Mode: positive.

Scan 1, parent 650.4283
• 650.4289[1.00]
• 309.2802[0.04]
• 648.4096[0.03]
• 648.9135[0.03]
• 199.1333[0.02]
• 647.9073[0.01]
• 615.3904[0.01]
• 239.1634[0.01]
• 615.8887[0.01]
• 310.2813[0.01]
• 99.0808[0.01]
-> Mass differences fit H2O + NH3 to 615.3904. By mass alone: 99.0808 C6H11O+. Formula: undetermined. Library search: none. Elutes at 20.8 min.

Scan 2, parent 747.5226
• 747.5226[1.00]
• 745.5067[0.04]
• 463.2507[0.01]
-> Composition C38H76NaO12+; not identified further. This ion alone may not settle the call. Elutes at 21.0 min.

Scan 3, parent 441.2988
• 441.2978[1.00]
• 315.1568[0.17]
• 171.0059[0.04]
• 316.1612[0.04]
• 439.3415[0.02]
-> Tentatively Diisononyl phthalate, CC(C)CCCCCCOC(=O)c1ccccc1C(=O)OCCCCCCC(C)C or a related isomer (C26H42O4, [M+Na]+). Class: Benzene and substituted derivatives. Estimated probability 0.52. Elutes at 21.4 min.
Possible structures for C26H42O4 [M+Na]+ (probability): Diisononyl phthalate, CC(C)CCCCCCOC(=O)c1ccccc1C(=O)OCCCCCCC(C)C, p=52% | Bis(3,5,5-trimethylhexyl) phthalate, CC(CCOC(=O)c1ccccc1C(=O)OCCC(C)CC(C)(C)C)CC(C)(C)C, p=12% | bis(2,4-dimethylheptyl) benzene-1,2-dicarboxylate, CCCC(C)CC(C)COC(=O)c1ccccc1C(=O)OCC(C)CC(C)CCC, p=8% | Dinonyl phthalate, CCCCCCCCCOC(=O)c1ccccc1C(=O)OCCCCCCCCC, p=5% | Di(2,6-dimethyl-4-heptyl) phthalate, CC(C)CC(CC(C)C)OC(=O)c1ccccc1C(=O)OC(CC(C)C)CC(C)C, p=4% | none of these, p=19%
Assigned peaks: m/z 315.1568 C17H24NaO4+ | m/z 441.2978 precursor

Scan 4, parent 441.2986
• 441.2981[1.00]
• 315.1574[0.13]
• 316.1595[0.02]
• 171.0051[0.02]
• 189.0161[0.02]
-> Tentatively Diisononyl phthalate, CC(C)CCCCCCOC(=O)c1ccccc1C(=O)OCCCCCCC(C)C or a related isomer (C26H42O4, [M+Na]+). Class: Benzene and substituted derivatives. Estimated probability 0.52. Elutes at 21.4 min.
Possible structures for C26H42O4 [M+Na]+ (probability): Diisononyl phthalate, CC(C)CCCCCCOC(=O)c1ccccc1C(=O)OCCCCCCC(C)C, p=52% | Bis(3,5,5-trimethylhexyl) phthalate, CC(CCOC(=O)c1ccccc1C(=O)OCCC(C)CC(C)(C)C)CC(C)(C)C, p=12% | bis(2,4-dimethylheptyl) benzene-1,2-dicarboxylate, CCCC(C)CC(C)COC(=O)c1ccccc1C(=O)OCC(C)CC(C)CCC, p=8% | Dinonyl phthalate, CCCCCCCCCOC(=O)c1ccccc1C(=O)OCCCCCCCCC, p=5% | Di(2,6-dimethyl-4-heptyl) phthalate, CC(C)CC(CC(C)C)OC(=O)c1ccccc1C(=O)OC(CC(C)C)CC(C)C, p=4% | none of these, p=19%
Assigned peaks: m/z 189.0161 C8H6NaO4+ | m/z 315.1574 C17H24NaO4+ | m/z 441.2981 precursor

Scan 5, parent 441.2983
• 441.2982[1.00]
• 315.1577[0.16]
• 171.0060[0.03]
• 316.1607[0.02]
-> Tentatively Diisononyl phthalate, CC(C)CCCCCCOC(=O)c1ccccc1C(=O)OCCCCCCC(C)C or a related isomer (C26H42O4, [M+Na]+). Class: Benzene and substituted derivatives. Estimated probability 0.52. Elutes at 21.4 min.
Possible structures for C26H42O4 [M+Na]+ (probability): Diisononyl phthalate, CC(C)CCCCCCOC(=O)c1ccccc1C(=O)OCCCCCCC(C)C, p=52% | Bis(3,5,5-trimethylhexyl) phthalate, CC(CCOC(=O)c1ccccc1C(=O)OCCC(C)CC(C)(C)C)CC(C)(C)C, p=12% | bis(2,4-dimethylheptyl) benzene-1,2-dicarboxylate, CCCC(C)CC(C)COC(=O)c1ccccc1C(=O)OCC(C)CC(C)CCC, p=8% | Dinonyl phthalate, CCCCCCCCCOC(=O)c1ccccc1C(=O)OCCCCCCCCC, p=5% | Di(2,6-dimethyl-4-heptyl) phthalate, CC(C)CC(CC(C)C)OC(=O)c1ccccc1C(=O)OC(CC(C)C)CC(C)C, p=4% | none of these, p=19%
Assigned peaks: m/z 315.1577 C17H24NaO4+ | m/z 441.2982 precursor

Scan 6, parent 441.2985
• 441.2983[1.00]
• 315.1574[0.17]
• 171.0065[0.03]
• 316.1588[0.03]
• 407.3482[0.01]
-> Ion formula probably C26H42NaO4+. The call may need more than this one scan. Estimated probability 0.76. Elutes at 21.4 min.
Possible structures for C26H42O4 [M+Na]+ (probability): Diisononyl phthalate, CC(C)CCCCCCOC(=O)c1ccccc1C(=O)OCCCCCCC(C)C, p=37% | Bis(3,5,5-trimethylhexyl) phthalate, CC(CCOC(=O)c1ccccc1C(=O)OCCC(C)CC(C)(C)C)CC(C)(C)C, p=9% | bis(2,4-dimethylheptyl) benzene-1,2-dicarboxylate, CCCC(C)CC(C)COC(=O)c1ccccc1C(=O)OCC(C)CC(C)CCC, p=6% | Dinonyl phthalate, CCCCCCCCCOC(=O)c1ccccc1C(=O)OCCCCCCCCC, p=4% | Di(2,6-dimethyl-4-heptyl) phthalate, CC(C)CC(CC(C)C)OC(=O)c1ccccc1C(=O)OC(CC(C)C)CC(C)C, p=3% | none of these, p=41%
Assigned peaks: m/z 315.1574 C17H24NaO4+ | m/z 441.2983 precursor

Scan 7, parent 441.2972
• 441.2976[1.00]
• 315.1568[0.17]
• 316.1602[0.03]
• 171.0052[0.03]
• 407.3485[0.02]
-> Tentatively Diisononyl phthalate, CC(C)CCCCCCOC(=O)c1ccccc1C(=O)OCCCCCCC(C)C or a related isomer (C26H42O4, [M+Na]+). Class: Benzene and substituted derivatives. Estimated probability 0.52. Elutes at 21.5 min.
Possible structures for C26H42O4 [M+Na]+ (probability): Diisononyl phthalate, CC(C)CCCCCCOC(=O)c1ccccc1C(=O)OCCCCCCC(C)C, p=52% | Bis(3,5,5-trimethylhexyl) phthalate, CC(CCOC(=O)c1ccccc1C(=O)OCCC(C)CC(C)(C)C)CC(C)(C)C, p=12% | bis(2,4-dimethylheptyl) benzene-1,2-dicarboxylate, CCCC(C)CC(C)COC(=O)c1ccccc1C(=O)OCC(C)CC(C)CCC, p=8% | Dinonyl phthalate, CCCCCCCCCOC(=O)c1ccccc1C(=O)OCCCCCCCCC, p=5% | Di(2,6-dimethyl-4-heptyl) phthalate, CC(C)CC(CC(C)C)OC(=O)c1ccccc1C(=O)OC(CC(C)C)CC(C)C, p=4% | none of these, p=19%
Assigned peaks: m/z 315.1568 C17H24NaO4+ | m/z 441.2976 precursor

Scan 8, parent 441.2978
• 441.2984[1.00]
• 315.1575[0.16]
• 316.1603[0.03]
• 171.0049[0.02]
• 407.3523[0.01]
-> Tentatively Diisononyl phthalate, CC(C)CCCCCCOC(=O)c1ccccc1C(=O)OCCCCCCC(C)C or a related isomer (C26H42O4, [M+Na]+). Class: Benzene and substituted derivatives. Estimated probability 0.52. Elutes at 21.5 min.
Possible structures for C26H42O4 [M+Na]+ (probability): Diisononyl phthalate, CC(C)CCCCCCOC(=O)c1ccccc1C(=O)OCCCCCCC(C)C, p=52% | Bis(3,5,5-trimethylhexyl) phthalate, CC(CCOC(=O)c1ccccc1C(=O)OCCC(C)CC(C)(C)C)CC(C)(C)C, p=12% | bis(2,4-dimethylheptyl) benzene-1,2-dicarboxylate, CCCC(C)CC(C)COC(=O)c1ccccc1C(=O)OCC(C)CC(C)CCC, p=8% | Dinonyl phthalate, CCCCCCCCCOC(=O)c1ccccc1C(=O)OCCCCCCCCC, p=5% | Di(2,6-dimethyl-4-heptyl) phthalate, CC(C)CC(CC(C)C)OC(=O)c1ccccc1C(=O)OC(CC(C)C)CC(C)C, p=4% | none of these, p=19%
Assigned peaks: m/z 315.1575 C17H24NaO4+ | m/z 441.2984 precursor

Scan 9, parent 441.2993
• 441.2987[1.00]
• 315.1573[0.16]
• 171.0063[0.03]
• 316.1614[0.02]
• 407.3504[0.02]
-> Tentatively Diisononyl phthalate, CC(C)CCCCCCOC(=O)c1ccccc1C(=O)OCCCCCCC(C)C or a related isomer (C26H42O4, [M+Na]+). Class: Benzene and substituted derivatives. Estimated probability 0.52. Elutes at 21.5 min.
Possible structures for C26H42O4 [M+Na]+ (probability): Diisononyl phthalate, CC(C)CCCCCCOC(=O)c1ccccc1C(=O)OCCCCCCC(C)C, p=52% | Bis(3,5,5-trimethylhexyl) phthalate, CC(CCOC(=O)c1ccccc1C(=O)OCCC(C)CC(C)(C)C)CC(C)(C)C, p=12% | bis(2,4-dimethylheptyl) benzene-1,2-dicarboxylate, CCCC(C)CC(C)COC(=O)c1ccccc1C(=O)OCC(C)CC(C)CCC, p=8% | Dinonyl phthalate, CCCCCCCCCOC(=O)c1ccccc1C(=O)OCCCCCCCCC, p=5% | Di(2,6-dimethyl-4-heptyl) phthalate, CC(C)CC(CC(C)C)OC(=O)c1ccccc1C(=O)OC(CC(C)C)CC(C)C, p=4% | none of these, p=19%
Assigned peaks: m/z 315.1573 C17H24NaO4+ | m/z 441.2987 precursor

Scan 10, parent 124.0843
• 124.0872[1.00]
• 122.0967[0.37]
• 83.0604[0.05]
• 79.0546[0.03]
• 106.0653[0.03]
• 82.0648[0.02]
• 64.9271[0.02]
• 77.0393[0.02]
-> Formula: undetermined. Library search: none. Elutes at 21.6 min.

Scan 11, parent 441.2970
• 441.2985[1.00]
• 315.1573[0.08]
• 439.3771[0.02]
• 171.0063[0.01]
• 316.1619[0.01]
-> Tentatively Diisononyl phthalate, CC(C)CCCCCCOC(=O)c1ccccc1C(=O)OCCCCCCC(C)C or a related isomer (C26H42O4, [M+Na]+). Class: Benzene and substituted derivatives. This scan alone may not settle the call. Estimated probability 0.68. Elutes at 21.7 min.
Possible structures for C26H42O4 [M+Na]+ (probability): Diisononyl phthalate, CC(C)CCCCCCOC(=O)c1ccccc1C(=O)OCCCCCCC(C)C, p=42% | Bis(3,5,5-trimethylhexyl) phthalate, CC(CCOC(=O)c1ccccc1C(=O)OCCC(C)CC(C)(C)C)CC(C)(C)C, p=10% | bis(2,4-dimethylheptyl) benzene-1,2-dicarboxylate, CCCC(C)CC(C)COC(=O)c1ccccc1C(=O)OCC(C)CC(C)CCC, p=6% | Dinonyl phthalate, CCCCCCCCCOC(=O)c1ccccc1C(=O)OCCCCCCCCC, p=4% | Di(2,6-dimethyl-4-heptyl) phthalate, CC(C)CC(CC(C)C)OC(=O)c1ccccc1C(=O)OC(CC(C)C)CC(C)C, p=3% | none of these, p=35%
Assigned peaks: m/z 315.1573 C17H24NaO4+ | m/z 441.2985 precursor

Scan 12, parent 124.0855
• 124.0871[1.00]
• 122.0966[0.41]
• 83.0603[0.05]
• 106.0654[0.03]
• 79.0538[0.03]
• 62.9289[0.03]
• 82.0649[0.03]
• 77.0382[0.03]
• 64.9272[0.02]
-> By mass alone: 83.0603 C4H7N2+, 82.0649 C5H8N+, 79.0538 C6H7+, 77.0382 C6H5+. Formula: undetermined. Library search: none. Elutes at 21.8 min.

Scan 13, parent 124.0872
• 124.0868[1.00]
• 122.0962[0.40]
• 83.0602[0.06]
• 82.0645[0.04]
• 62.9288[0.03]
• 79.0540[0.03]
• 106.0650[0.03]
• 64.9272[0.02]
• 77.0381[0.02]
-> Ion formula probably C6H10N3+. Elutes at 21.8 min.

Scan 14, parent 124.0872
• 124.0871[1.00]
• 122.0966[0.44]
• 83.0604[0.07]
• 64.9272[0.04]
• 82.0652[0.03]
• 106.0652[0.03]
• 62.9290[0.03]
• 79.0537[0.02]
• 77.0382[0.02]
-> Ion formula probably C6H10N3+. Elutes at 21.9 min.

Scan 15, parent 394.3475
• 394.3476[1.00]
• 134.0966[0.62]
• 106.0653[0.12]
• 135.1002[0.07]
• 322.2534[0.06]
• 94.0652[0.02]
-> Tentatively DODPA, CC(C)(C)CC(C)(C)c1ccc(Nc2ccc(C(C)(C)CC(C)(C)C)cc2)cc1 (C28H43N, [M+H]+). Class: Benzene and substituted derivatives. Estimated probability 0.68. Elutes at 21.9 min.
Possible structures for C28H43N [M+H]+ (probability): DODPA, CC(C)(C)CC(C)(C)c1ccc(Nc2ccc(C(C)(C)CC(C)(C)C)cc2)cc1, p=68% | CCCCCC(C)(C)c1ccc(Nc2ccc(C(C)(C)CCCCC)cc2)cc1, p=12% | CCC(C)(C)C(C)(C)c1ccc(Nc2ccc(C(C)(C)C(C)(C)CC)cc2)cc1, p=4% | none of these, p=16%
Assigned peaks: m/z 106.0653 C7H8N+ | m/z 134.0966 C9H12N+ | m/z 322.2534 C23H32N+ (C5H12 lost) | m/z 394.3476 precursor

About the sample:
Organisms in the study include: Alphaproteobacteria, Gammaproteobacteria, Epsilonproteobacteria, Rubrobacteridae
Mass spectrometer: maXis
Sample: extract: acetone extract of biomass; method: C18 reversed phase, positive ESI, maXis QToF; material: bacterial cells
Study: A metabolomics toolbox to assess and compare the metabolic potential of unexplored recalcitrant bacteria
